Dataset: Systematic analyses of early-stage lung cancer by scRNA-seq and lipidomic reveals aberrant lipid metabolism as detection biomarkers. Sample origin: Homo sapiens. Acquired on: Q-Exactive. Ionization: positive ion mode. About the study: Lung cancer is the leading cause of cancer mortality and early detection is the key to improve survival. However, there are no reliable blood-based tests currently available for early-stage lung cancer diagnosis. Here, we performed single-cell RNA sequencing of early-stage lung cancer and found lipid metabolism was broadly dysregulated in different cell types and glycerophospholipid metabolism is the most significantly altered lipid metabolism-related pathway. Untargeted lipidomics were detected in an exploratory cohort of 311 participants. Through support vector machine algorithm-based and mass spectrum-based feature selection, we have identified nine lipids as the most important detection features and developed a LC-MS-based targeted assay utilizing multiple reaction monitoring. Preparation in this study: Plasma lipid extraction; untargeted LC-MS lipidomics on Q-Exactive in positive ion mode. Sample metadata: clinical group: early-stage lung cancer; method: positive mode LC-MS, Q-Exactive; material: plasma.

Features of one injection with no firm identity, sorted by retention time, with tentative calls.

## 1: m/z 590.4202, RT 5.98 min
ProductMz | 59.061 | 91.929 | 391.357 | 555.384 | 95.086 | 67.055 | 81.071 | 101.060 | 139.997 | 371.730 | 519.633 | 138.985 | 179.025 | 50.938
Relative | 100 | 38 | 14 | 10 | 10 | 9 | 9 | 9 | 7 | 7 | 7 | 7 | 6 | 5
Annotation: Mass differences fit H2O + NH3 to 555.384. Fragments with one fitting formula: 95.086 C7H11+, 81.071 C6H9+, 67.055 C5H7+, 59.061 C2H7N2+.

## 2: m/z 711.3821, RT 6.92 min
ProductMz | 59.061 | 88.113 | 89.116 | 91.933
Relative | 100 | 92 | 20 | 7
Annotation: Fragments with one fitting formula: 88.113 C5H14N+, 59.061 C2H7N2+.

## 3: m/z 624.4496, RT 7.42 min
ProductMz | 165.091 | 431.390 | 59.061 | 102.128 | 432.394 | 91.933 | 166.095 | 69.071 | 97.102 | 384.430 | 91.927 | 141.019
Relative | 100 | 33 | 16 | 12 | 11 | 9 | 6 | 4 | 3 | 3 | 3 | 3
annotation | C10H13O2+ | C29H51O2+ | - | - | - | - | - | - | - | - | - | -
Annotation: C35H62NO8+; most likely C35H58O8 as [M+NH4]+. No structure assigned. Class: Prenol lipids. A better scan would help confirm this. (p = 0.90).
Structure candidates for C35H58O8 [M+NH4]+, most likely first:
  Cc1c(C)c2c(c(C)c1OC1OC(C(=O)O)C(O)C(O)C1O)CCC(C)(CCCC(C)CCCC(C)CCCC(C)C)O2 (in silico): 17%
  none of these: 83%

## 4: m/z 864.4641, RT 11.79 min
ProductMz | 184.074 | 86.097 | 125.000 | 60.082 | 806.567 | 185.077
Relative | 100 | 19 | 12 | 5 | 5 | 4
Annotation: Fragments with one fitting formula: 86.097 C5H12N+, 60.082 C3H10N+.

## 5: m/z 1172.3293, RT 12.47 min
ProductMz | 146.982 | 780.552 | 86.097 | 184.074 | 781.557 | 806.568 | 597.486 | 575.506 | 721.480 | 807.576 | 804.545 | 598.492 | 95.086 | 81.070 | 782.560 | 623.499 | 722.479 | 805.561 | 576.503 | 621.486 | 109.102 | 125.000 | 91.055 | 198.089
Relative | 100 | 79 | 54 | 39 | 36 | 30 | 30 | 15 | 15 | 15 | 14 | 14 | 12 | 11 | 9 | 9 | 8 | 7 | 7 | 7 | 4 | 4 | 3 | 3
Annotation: Fragments with one fitting formula: 95.086 C7H11+, 86.097 C5H12N+, 81.070 C6H9+.

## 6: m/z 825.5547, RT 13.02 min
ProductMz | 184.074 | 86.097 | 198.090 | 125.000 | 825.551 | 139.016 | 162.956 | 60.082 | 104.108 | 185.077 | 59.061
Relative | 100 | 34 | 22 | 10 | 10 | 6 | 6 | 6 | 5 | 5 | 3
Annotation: Fragments with one fitting formula: 104.108 C5H14NO+, 86.097 C5H12N+, 60.082 C3H10N+.

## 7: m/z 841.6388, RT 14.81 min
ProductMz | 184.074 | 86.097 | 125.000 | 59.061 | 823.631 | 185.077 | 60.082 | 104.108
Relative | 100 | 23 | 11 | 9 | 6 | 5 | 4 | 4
annotation | - | C5H12N+ | - | C2H7N2+ | C45H89N2NaO7P+ | - | - | -
Annotation: Tentative composition C45H91N2NaO8P+. This ion alone may not settle the call. (p = 0.65)
